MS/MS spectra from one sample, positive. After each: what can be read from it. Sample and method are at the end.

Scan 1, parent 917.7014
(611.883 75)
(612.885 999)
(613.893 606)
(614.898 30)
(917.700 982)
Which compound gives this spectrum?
The ion is C57H98KO6+. Another ion of the same compound would help confirm this. Retention time: 10.3 min.

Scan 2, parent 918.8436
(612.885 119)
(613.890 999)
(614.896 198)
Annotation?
Best ion formula, uncertain: C58H110NO6+. The selected precursor is its M+2 isotope peak. Retention time: 10.4 min.

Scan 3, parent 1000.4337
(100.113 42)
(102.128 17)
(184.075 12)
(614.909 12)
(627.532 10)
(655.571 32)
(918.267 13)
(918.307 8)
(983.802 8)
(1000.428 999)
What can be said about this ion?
Low-mass fragments fit 102.128 C6H16N+, 100.113 C6H14N+. Retention time: 10.5 min.

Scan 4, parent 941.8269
(59.063 27)
(579.534 13) (C37H71O4+)
(580.539 19)
(596.563 9)
(856.578 38)
(856.746 286) (C54H98NO6+ (loss of C5H11N))
(881.654 9)
(881.743 23)
(883.823 8)
(941.828 999) (precursor)
Identity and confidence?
Best ion formula, uncertain: C59H109N2O6+. Another ion of the same compound would help confirm this. Retention time: 10.5 min.

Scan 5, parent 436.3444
(88.113 376) (C5H14N+)
(102.127 179) (C6H16N+)
(149.024 458) (C8H5O3+)
(167.035 104) (C8H7O4+)
(279.158 80) (C16H23O4+ (loss of C10H23N))
(349.238 59) (C21H33O4+ (loss of C5H13N))
(391.285 500) (C24H39O4+ (loss of C2H7N))
(400.327 61)
(419.316 151) (C26H43O4+ (loss of NH3))
(436.340 999) (precursor)
What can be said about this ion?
Best ion formula, uncertain: C26H46NO4+. This scan alone may not settle the call. Retention time: 11.8 min.
Possible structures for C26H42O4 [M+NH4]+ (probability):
Diisononyl phthalate, CC(C)CCCCCCOC(=O)c1ccccc1C(=O)OCCCCCCC(C)C 0.20
Octyl decyl phthalate, CCCCCCCCCCOC(=O)c1ccccc1C(=O)OCCCCCCCC 0.04
Dinonyl phthalate, CCCCCCCCCOC(=O)c1ccccc1C(=O)OCCCCCCCCC 0.03
2-octadecoxycarbonylbenzoic acid, CCCCCCCCCCCCCCCCCCOC(=O)c1ccccc1C(=O)O 0.03
something else 0.70

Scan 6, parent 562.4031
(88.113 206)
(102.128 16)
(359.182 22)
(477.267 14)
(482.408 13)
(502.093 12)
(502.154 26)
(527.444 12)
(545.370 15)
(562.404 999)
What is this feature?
Low-mass fragments fit 102.128 C6H16N+, 88.113 C5H14N+. Retention time: 11.8 min.

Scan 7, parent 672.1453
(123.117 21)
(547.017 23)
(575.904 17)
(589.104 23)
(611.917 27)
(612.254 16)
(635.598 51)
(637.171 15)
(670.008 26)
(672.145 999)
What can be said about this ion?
Low-mass fragments fit 123.117 C9H15+. Retention time: 11.8 min.

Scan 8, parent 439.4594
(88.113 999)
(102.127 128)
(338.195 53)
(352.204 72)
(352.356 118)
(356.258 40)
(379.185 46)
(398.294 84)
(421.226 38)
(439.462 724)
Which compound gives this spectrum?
Low-mass fragments fit 102.127 C6H16N+, 88.113 C5H14N+. Ranked ion formulas (unconfirmed): C28H59N2O+ (score 0.09, explains 35%). Retention time: 11.9 min.

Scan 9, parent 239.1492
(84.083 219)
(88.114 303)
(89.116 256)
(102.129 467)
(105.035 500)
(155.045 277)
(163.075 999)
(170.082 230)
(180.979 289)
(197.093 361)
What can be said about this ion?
Low-mass fragments fit 102.129 C6H16N+, 88.114 C5H14N+. Ranked ion formulas (unconfirmed): C11H19N4O2+ (score 0.09, explains 53%). Retention time: 11.9 min.

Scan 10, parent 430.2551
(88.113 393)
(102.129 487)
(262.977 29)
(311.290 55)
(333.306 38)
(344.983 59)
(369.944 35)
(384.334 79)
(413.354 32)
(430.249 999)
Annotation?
Low-mass fragments fit 102.129 C6H16N+, 88.113 C5H14N+. Retention time: 11.9 min.

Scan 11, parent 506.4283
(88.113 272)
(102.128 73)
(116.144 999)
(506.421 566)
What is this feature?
Low-mass fragments fit 116.144 C7H18N+, 102.128 C6H16N+, 88.113 C5H14N+. Retention time: 12.4 min.

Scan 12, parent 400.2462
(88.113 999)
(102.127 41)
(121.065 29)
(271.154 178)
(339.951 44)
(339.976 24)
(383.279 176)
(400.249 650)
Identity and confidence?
Low-mass fragments fit 88.113 C5H14N+. Ranked ion formulas (unconfirmed): C17H39NO7P+ (score 0.28, explains 63%). Retention time: 12.6 min.

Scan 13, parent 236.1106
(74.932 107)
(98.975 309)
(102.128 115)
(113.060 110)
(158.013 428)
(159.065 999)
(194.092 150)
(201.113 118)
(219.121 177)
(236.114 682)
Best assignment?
[M+NH4]+ of C9H14O6; probably triacetin, CC(=O)OCC(COC(C)=O)OC(C)=O or a near isomer. Retention time: 12.7 min.

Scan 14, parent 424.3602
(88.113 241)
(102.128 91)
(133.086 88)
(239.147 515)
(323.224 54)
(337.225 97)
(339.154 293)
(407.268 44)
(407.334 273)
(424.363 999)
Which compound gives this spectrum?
Losses from the precursor: NH3 to 407.334. Low-mass fragments fit 102.128 C6H16N+, 88.113 C5H14N+. Retention time: 12.9 min.

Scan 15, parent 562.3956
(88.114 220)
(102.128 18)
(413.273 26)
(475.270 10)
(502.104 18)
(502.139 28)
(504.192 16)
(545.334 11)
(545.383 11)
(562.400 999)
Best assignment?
Low-mass fragments fit 102.128 C6H16N+, 88.114 C5H14N+. Ranked ion formulas (unconfirmed): C29H56NO9+ (score 0.28, explains 48%). Retention time: 13.0 min.

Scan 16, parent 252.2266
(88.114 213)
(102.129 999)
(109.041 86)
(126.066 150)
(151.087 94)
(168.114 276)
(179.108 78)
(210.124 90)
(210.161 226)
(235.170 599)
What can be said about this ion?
Unknown. Retention time: 13.0 min.

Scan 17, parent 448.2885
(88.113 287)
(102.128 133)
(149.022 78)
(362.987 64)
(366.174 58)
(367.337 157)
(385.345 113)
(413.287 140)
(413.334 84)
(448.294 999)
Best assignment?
Low-mass fragments fit 102.128 C6H16N+, 88.113 C5H14N+. Retention time: 13.0 min.

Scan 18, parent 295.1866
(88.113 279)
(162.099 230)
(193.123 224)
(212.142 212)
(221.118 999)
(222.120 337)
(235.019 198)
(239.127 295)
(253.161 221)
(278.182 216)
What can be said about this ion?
Low-mass fragments fit 88.113 C5H14N+. Retention time: 13.1 min.

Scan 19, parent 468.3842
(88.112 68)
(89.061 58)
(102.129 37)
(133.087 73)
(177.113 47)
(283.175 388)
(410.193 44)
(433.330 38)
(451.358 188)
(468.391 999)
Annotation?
Losses from the precursor: NH3 to 451.358. Low-mass fragments fit 102.129 C6H16N+, 89.061 C4H9O2+, 88.112 C5H14N+. Commonly read as 89.061 (polyethylene glycol unit), though other structures fit. Retention time: 13.2 min.

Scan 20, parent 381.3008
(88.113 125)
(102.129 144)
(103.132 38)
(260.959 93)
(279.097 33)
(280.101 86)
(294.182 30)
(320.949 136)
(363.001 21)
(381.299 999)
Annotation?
Low-mass fragments fit 102.129 C6H16N+, 88.113 C5H14N+. Retention time: 13.5 min.

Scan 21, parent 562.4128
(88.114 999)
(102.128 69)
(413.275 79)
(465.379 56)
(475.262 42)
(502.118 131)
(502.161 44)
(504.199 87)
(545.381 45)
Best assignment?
Low-mass fragments fit 102.128 C6H16N+, 88.114 C5H14N+. Ranked ion formulas (unconfirmed): C33H56NO6+ (score 0.11, explains 65%). Retention time: 13.6 min.

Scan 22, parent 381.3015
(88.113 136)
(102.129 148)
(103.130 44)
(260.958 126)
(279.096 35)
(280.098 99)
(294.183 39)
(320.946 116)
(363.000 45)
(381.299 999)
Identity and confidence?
Low-mass fragments fit 102.129 C6H16N+, 88.113 C5H14N+. Retention time: 14.0 min.

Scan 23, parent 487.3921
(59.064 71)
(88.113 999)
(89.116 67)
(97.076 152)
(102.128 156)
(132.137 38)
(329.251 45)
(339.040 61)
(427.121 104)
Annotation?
Low-mass fragments fit 102.128 C6H16N+, 88.113 C5H14N+. Ranked ion formulas (unconfirmed): C27H55N2O3S+ (score 0.18, explains 67%); C30H51N2O3+ (score 0.11, explains 67%). Retention time: 14.3 min.

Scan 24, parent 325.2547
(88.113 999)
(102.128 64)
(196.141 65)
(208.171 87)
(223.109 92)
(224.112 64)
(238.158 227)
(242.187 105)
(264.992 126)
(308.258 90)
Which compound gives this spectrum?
Low-mass fragments fit 102.128 C6H16N+, 88.113 C5H14N+. Retention time: 14.4 min.

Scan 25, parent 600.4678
(133.086 36) (C6H13O3+)
(177.113 26) (C8H17O4+)
(355.068 27)
(383.316 106)
(415.254 194) (C18H39O10+ (loss of C12H27N))
(439.378 68) (C27H51O4+ (loss of C3H15NO6))
(505.150 27)
(518.320 24)
(583.439 44) (C30H63O10+ (loss of NH3))
(600.467 999) (precursor)
Best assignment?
[M+NH4]+ of C30H62O10; probably Polidocanol, CCCCCCCCCCCCOCCOCCOCCOCCOCCOCCOCCOCCOCCO or a near isomer. Likely class: Organooxygen compounds. Retention time: 14.4 min.
Possible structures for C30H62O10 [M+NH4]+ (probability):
Polidocanol, CCCCCCCCCCCCOCCOCCOCCOCCOCCOCCOCCOCCOCCO 0.30
CCCCCCCCCCC(C)OCCOCCOCCOCCOCCOCCOCCOCCOCCO (in silico) 0.04
something else 0.66

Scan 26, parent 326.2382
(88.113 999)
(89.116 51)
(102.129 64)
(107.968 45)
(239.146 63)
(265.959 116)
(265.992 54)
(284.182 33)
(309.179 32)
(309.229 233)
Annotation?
Low-mass fragments fit 102.129 C6H16N+, 88.113 C5H14N+. Retention time: 14.6 min.

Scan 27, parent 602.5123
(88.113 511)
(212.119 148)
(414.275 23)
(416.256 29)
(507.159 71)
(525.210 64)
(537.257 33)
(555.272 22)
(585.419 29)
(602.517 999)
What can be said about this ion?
Low-mass fragments fit 88.113 C5H14N+. Ranked ion formulas (unconfirmed): C38H68NO4+ (score 0.15, explains 38%). Retention time: 14.9 min.

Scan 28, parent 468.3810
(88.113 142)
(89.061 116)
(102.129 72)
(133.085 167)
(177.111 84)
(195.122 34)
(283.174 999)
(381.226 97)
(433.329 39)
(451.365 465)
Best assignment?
Low-mass fragments fit 102.129 C6H16N+, 89.061 C4H9O2+, 88.113 C5H14N+. Retention time: 15.0 min.

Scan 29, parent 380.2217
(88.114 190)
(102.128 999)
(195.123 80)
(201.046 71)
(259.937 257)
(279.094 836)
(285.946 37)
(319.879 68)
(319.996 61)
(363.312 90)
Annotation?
Low-mass fragments fit 102.128 C6H16N+, 88.114 C5H14N+. Retention time: 15.1 min.

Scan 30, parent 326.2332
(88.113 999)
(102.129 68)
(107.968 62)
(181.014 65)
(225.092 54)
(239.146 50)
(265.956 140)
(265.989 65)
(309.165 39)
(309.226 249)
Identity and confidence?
Low-mass fragments fit 102.129 C6H16N+, 88.113 C5H14N+. Ranked ion formulas (unconfirmed): C18H32NO4+ (score 0.22, explains 31%). Retention time: 15.2 min.

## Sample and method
Source: Mus musculus
Genotype: db/db
Enos background: +/+
Health: diabetic
Material: retina
Data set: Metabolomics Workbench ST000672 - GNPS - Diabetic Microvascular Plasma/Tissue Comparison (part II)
